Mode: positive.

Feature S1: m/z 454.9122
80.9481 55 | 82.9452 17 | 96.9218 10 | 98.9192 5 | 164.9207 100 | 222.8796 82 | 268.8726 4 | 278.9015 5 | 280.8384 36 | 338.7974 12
Likely inorganic or metal-containing ion. Estimated probability 0.80. Eluted at 0.6 min.

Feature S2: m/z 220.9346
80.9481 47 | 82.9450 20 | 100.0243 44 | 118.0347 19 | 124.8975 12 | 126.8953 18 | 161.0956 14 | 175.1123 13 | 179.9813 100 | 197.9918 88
Likely inorganic or metal-containing ion. This scan alone may not settle the call. Estimated probability 0.78. Eluted at 0.6 min.

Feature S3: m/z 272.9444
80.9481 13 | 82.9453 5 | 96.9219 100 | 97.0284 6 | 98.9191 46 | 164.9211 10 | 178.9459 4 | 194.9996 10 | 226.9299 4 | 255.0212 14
Likely inorganic or metal-containing ion. Estimated probability 0.80. Eluted at 0.6 min.

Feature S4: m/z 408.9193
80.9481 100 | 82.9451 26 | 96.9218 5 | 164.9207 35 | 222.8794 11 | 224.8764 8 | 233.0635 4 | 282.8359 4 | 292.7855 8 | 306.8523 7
Likely inorganic or metal-containing ion. Estimated probability 0.80. Eluted at 0.6 min.

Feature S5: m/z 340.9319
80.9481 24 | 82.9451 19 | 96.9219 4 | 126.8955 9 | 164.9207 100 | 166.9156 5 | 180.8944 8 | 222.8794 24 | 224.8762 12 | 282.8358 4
Likely inorganic or metal-containing ion. Estimated probability 0.80. Eluted at 0.6 min.

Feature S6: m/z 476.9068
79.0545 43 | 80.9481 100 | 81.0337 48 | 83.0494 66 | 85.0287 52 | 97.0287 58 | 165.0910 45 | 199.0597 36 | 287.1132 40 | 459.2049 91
Likely inorganic or metal-containing ion. This scan alone may not settle the call. Estimated probability 0.78. Eluted at 0.6 min.

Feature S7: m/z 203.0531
81.0701 10 | 95.0856 18 | 97.0650 12 | 99.0442 100 (C5H7O2+ (CH5NaO4 lost)) | 100.0245 8 | 123.0806 14 | 141.0911 43 | 171.0630 11 | 179.9812 9 | 203.0529 40 (precursor)
Tentative composition C6H12NaO6+. This scan alone may not settle the call. Estimated probability 0.71. Eluted at 0.7 min.

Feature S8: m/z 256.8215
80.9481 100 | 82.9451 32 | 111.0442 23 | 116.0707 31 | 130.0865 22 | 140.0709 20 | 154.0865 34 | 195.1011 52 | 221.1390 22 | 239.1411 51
Likely inorganic or metal-containing ion. This scan alone may not settle the call. Estimated probability 0.76. Eluted at 0.7 min.

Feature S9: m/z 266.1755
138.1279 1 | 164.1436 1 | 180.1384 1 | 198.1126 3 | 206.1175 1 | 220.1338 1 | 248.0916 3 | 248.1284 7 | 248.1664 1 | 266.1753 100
The ion is C15H24NO3+. This scan alone may not settle the call. Eluted at 0.7 min.

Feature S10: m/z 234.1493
146.0968 1 (C10H12N+ (C4H8O2 lost)) | 160.1125 1 (C11H14N+ (C3H6O2 lost)) | 174.1277 1 (C12H16N+ (C2H4O2 lost)) | 188.1073 2 (C12H14NO+ (C2H6O lost)) | 188.1428 1 (C13H18N+ (CH2O2 lost)) | 190.1230 1 (C12H16NO+ (C2H4O lost)) | 206.1175 1 (C12H16NO2+ (C2H4 lost)) | 216.1026 4 | 216.1384 3 (C14H18NO+ (H2O lost)) | 234.1490 100 (precursor)
The ion is C14H20NO2+. Estimated probability 0.93. Eluted at 0.7 min.

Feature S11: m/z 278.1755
160.1121 1 (C11H14N+ (C5H10O3 lost)) | 216.1387 1 (C14H18NO+ (C2H6O2 lost)) | 218.1177 2 (C13H16NO2+ (C3H8O lost)) | 232.0972 1 | 232.1332 2 (C14H18NO2+ (C2H6O lost)) | 234.1475 2 | 260.0922 2 | 260.1293 4 | 260.1656 2 (C16H22NO2+ (H2O lost)) | 278.1758 100 (precursor)
Tentative composition C16H24NO3+. Estimated probability 0.85. Eluted at 0.7 min.

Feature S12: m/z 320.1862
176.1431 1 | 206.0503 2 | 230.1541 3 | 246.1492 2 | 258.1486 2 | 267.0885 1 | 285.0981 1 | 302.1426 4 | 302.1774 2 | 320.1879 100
Tentative composition C18H26NO4+. Eluted at 0.7 min.

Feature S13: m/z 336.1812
97.0286 2 (C5H5O2+) | 99.0442 1 (C5H7O2+) | 101.0599 2 (C5H9O2+) | 138.0554 2 (C7H8NO2+ (C11H18O3 lost)) | 176.0923 4 (C7H14NO4+ (C11H12O lost)) | 292.1591 2 | 318.1363 4 | 318.1718 3 | 319.1275 3 | 336.1812 100 (precursor)
Ion C18H26NO5+, likely [M+H]+ of C18H25NO5; structure open. This scan alone may not settle the call. Estimated probability 0.72. Eluted at 0.8 min.

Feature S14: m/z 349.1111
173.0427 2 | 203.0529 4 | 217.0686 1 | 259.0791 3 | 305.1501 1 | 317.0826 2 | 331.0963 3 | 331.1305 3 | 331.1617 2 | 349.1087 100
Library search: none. No formula scored well. Neutral losses: C5H8O4 to 217.0686, C6H10O4 to 203.0529. Eluted at 0.8 min.

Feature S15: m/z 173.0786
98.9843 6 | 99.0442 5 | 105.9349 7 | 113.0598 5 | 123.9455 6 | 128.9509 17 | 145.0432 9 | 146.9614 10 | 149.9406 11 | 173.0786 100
Likely inorganic or metal-containing ion. This scan alone may not settle the call. Estimated probability 0.78. Eluted at 0.8 min.

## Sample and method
Source given for the study: environmental samples
Instrument: Q Exactive
Study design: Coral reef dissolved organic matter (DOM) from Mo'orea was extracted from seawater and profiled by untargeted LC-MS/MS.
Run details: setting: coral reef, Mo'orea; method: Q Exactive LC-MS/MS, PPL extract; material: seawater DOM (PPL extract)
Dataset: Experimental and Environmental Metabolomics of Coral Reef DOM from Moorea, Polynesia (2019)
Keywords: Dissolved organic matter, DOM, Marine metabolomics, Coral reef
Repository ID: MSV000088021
